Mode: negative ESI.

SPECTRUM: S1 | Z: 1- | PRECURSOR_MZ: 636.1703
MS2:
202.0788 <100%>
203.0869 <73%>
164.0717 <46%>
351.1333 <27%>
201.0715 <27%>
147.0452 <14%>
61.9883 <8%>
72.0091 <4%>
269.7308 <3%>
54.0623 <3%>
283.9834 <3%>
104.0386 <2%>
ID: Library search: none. Ranked ion formulas (unconfirmed): C32H30NO13-, score 0.10. Elutes at 2.2 min. CE 40.

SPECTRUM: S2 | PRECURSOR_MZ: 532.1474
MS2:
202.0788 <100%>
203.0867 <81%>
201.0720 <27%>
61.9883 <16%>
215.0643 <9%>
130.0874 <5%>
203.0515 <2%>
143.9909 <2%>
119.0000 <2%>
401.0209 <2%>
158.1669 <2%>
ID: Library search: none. No confident formula. By mass alone: 130.0874 C6H12NO2-. Elutes at 2.3 min. CE 40.

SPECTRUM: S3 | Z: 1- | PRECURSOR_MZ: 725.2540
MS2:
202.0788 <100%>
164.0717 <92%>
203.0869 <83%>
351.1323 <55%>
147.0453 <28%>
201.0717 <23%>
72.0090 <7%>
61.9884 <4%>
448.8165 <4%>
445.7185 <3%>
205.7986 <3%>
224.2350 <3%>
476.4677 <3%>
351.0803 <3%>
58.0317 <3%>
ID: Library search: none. Ranked ion formulas (unconfirmed): C29H46N2O17P-, score 0.13. By mass alone: 72.0090 C2H2NO2-. Elutes at 2.2 min. CE 40.

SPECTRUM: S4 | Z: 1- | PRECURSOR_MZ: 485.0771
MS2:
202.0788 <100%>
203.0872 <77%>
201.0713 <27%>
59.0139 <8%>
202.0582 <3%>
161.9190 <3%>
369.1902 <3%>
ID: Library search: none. Ranked ion formulas (unconfirmed): C16H21O17-, score 0.20; C21H17N4O8S-, score 0.08. By mass alone: 59.0139 C2H3O2-. Elutes at 2.2 min. CE 50.

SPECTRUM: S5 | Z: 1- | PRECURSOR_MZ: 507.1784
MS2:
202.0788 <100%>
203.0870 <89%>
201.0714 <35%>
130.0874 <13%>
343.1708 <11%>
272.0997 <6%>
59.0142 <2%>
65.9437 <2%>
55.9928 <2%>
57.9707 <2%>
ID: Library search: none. Ranked ion formulas (unconfirmed): C28H31N2O3S2-, score 0.42. By mass alone: 130.0874 C6H12NO2-. Elutes at 2.3 min. CE 40.

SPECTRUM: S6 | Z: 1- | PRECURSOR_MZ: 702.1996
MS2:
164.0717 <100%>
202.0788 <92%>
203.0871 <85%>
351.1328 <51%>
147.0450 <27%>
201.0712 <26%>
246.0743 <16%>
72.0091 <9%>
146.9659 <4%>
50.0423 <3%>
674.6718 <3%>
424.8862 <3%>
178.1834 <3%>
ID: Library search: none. Ranked ion formulas (unconfirmed): C40H32NO11-, score 0.17. By mass alone: 72.0091 C2H2NO2-. Elutes at 2.2 min. CE 40.

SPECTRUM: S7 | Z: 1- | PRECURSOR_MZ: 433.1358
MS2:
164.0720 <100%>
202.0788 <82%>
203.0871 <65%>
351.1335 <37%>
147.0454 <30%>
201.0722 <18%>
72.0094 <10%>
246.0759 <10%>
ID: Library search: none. Ranked ion formulas (unconfirmed): C19H21N4O8-, score 0.10. By mass alone: 72.0094 C2H2NO2-. Elutes at 2.2 min. CE 40.

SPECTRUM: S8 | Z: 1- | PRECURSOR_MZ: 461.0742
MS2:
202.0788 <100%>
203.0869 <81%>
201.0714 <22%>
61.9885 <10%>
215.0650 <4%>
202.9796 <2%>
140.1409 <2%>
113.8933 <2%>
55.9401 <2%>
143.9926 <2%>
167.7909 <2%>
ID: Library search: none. Ranked ion formulas (unconfirmed): C22H13N4O8-, score 0.39. Elutes at 2.4 min. CE 40.

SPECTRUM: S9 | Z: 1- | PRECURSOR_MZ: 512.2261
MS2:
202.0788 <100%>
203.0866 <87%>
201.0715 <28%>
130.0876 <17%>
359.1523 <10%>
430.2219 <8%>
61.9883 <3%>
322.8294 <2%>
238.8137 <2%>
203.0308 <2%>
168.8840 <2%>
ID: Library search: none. Ranked ion formulas (unconfirmed): C32H34NO3S-, score 0.14. By mass alone: 130.0876 C6H12NO2-. Elutes at 2.3 min. CE 40.

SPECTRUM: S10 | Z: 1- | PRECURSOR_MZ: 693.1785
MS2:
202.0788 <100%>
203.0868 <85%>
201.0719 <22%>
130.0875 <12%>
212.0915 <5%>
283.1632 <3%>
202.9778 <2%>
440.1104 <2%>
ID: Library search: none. Ranked ion formulas (unconfirmed): C38H28F3N4O4S-, score 0.14; C41H27F2N4O3S-, score 0.09. By mass alone: 130.0875 C6H12NO2-. Elutes at 2.4 min. CE 40.

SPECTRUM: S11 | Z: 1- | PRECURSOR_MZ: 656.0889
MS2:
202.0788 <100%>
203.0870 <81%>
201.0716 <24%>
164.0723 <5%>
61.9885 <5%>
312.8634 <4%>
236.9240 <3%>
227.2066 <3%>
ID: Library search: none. Ranked ion formulas (unconfirmed): C21H28N3O17P2-, score 0.54. The first would be C21H29N3O17P2 as [M-H]-. Elutes at 2.3 min. CE 40.

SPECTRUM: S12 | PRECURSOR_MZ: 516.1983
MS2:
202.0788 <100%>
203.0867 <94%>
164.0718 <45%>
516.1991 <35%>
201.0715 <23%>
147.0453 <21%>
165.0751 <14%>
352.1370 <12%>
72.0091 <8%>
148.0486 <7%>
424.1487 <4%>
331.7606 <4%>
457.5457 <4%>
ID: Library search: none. Ranked ion formulas (unconfirmed): C25H30N3O9-, score 0.62. The first would be C25H31N3O9 as [M-H]-. Under C25H30N3O9-: fragments: 352.1370 C12H22N3O9-, 164.0718 C9H10NO2-, 147.0453 C9H7O2-, 72.0091 C2H2NO2-. Elutes at 2.2 min. CE 40.

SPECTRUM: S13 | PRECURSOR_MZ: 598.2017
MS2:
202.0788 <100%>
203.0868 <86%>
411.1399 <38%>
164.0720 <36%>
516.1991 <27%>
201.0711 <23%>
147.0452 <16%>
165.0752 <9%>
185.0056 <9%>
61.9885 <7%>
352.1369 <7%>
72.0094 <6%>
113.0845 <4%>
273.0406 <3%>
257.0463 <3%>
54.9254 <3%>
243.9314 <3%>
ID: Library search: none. Ranked ion formulas (unconfirmed): C33H32N3O6S-, score 0.23. By mass alone: 72.0094 C2H2NO2-. Elutes at 2.2 min. CE 40.

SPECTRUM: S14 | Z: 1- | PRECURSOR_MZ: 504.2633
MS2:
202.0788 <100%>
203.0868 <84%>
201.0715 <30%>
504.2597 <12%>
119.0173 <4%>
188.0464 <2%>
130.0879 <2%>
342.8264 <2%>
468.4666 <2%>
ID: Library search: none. Ranked ion formulas (unconfirmed): C24H42NO8S-, score 0.87. Elutes at 2.3 min. CE 40.

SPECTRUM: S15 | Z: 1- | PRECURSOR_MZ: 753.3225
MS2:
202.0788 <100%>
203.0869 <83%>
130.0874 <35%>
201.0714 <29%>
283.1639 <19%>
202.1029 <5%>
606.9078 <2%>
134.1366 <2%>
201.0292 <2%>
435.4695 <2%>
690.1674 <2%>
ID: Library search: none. No confident formula. By mass alone: 130.0874 C6H12NO2-. Elutes at 2.3 min. CE 40.

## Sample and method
Instrument: Thermo Orbitrap Exploris 120
Run type: pooled QC
Sample: chromatography: HILIC; Atlantis Premier BEH Z-HILIC Column (2.1 × 100 mm, 1.7 μm); material: Tumor cells
Dataset: Metabolic Flux Analysis of Glycolysis and the Pentose Phosphate Pathway Using U-¹³C-Glucose Stable Isotope Tracing in Wild-type and sgTIGAR HT-29 Cl.16E Cells
